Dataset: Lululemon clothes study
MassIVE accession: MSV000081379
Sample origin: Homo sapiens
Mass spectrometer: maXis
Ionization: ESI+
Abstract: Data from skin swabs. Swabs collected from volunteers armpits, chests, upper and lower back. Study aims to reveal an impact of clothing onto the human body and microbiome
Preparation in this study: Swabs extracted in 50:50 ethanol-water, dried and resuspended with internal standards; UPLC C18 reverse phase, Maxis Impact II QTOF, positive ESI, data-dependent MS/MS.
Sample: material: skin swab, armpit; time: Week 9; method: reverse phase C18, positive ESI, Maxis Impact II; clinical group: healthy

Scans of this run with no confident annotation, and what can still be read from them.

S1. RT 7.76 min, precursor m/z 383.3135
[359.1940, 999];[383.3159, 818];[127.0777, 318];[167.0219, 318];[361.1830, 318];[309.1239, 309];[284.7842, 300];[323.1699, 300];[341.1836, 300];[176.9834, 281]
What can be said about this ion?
Best ion formula, uncertain: C21H44NaO4+. Another ion of the same compound would help confirm this. Some main peaks are unassigned, so the spectrum may be mixed.

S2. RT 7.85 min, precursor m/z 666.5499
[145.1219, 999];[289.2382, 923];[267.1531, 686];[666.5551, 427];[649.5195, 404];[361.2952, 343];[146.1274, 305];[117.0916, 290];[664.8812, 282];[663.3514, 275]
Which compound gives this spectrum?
Best ion formula, uncertain: C36H76NO9+. This scan alone may not settle the call.

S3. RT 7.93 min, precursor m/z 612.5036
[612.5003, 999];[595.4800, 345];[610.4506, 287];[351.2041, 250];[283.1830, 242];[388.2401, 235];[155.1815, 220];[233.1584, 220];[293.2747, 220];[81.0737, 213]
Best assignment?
Best ion formula, uncertain: C32H70NO9+. This scan alone may not settle the call.

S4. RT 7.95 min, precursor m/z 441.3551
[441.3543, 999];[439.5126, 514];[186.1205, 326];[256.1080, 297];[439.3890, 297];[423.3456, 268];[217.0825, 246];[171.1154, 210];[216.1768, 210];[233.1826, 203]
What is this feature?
Mass differences fit H2O to 423.3456.

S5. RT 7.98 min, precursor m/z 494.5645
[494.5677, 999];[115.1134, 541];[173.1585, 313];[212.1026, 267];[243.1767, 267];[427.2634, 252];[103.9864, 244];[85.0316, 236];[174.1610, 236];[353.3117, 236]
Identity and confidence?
Best ion formula, uncertain: C34H72N+. This scan alone may not settle the call. Some main peaks are unassigned, so the spectrum may be mixed.

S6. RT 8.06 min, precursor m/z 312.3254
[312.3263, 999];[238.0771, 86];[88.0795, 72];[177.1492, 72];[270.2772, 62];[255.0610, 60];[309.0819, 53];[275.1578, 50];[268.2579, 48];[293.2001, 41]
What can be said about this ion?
Best ion formula, uncertain: C20H42NO+. This scan alone may not settle the call.

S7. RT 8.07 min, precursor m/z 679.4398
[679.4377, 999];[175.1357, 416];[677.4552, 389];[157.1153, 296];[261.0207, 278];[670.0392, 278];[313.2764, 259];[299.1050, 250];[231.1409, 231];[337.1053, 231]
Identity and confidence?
Best ion formula, uncertain: C36H64NaO10+. Another ion of the same compound would help confirm this. Some main peaks are unassigned, so the spectrum may be mixed.

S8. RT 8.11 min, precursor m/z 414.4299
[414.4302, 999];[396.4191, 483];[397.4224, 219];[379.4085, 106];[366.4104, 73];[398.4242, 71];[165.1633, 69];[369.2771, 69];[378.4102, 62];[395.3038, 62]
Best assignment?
Best ion formula, uncertain: C26H56NO2+.
Fragment ions: 165.1633 = C12H21+; 366.4104 = C25H52N+; 378.4102 = C26H52N+; 396.4191 = C26H54NO+; 414.4302 = precursor

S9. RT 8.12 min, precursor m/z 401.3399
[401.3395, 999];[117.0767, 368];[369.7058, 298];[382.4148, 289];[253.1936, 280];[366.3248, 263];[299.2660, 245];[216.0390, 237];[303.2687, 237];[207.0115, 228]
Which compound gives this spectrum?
Best ion formula, uncertain: C27H45O2+. Some main peaks are unassigned, so the spectrum may be mixed.

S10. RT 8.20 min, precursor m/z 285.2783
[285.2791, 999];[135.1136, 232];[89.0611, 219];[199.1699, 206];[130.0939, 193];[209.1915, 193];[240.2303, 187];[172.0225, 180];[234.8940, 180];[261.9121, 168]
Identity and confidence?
Best ion formula, uncertain: C18H37O2+.

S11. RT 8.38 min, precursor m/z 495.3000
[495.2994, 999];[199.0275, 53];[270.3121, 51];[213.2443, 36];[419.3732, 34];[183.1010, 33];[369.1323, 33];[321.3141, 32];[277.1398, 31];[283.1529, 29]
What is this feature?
Ion formula C29H45NaO3P+; adduct and structure open. Another ion of the same compound would help confirm this.

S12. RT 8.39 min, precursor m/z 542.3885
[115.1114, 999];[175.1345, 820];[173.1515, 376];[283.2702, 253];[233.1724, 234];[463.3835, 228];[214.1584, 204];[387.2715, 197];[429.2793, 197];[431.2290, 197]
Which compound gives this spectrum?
Unassigned.

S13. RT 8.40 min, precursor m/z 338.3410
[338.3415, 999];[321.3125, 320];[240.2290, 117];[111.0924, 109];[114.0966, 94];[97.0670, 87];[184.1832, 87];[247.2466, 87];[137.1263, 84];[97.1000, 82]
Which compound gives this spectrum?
Best ion formula, uncertain: C22H44NO+.

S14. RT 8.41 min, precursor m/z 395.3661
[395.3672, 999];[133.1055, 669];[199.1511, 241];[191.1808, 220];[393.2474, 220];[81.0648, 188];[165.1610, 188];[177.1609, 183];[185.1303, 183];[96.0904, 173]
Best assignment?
Best ion formula, uncertain: C29H47+. This scan alone may not settle the call. Some main peaks are unassigned, so the spectrum may be mixed.

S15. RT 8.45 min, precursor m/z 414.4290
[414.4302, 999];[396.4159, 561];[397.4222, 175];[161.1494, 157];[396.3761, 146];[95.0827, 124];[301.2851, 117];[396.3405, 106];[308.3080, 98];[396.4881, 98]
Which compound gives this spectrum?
Best ion formula, uncertain: C26H56NO2+.
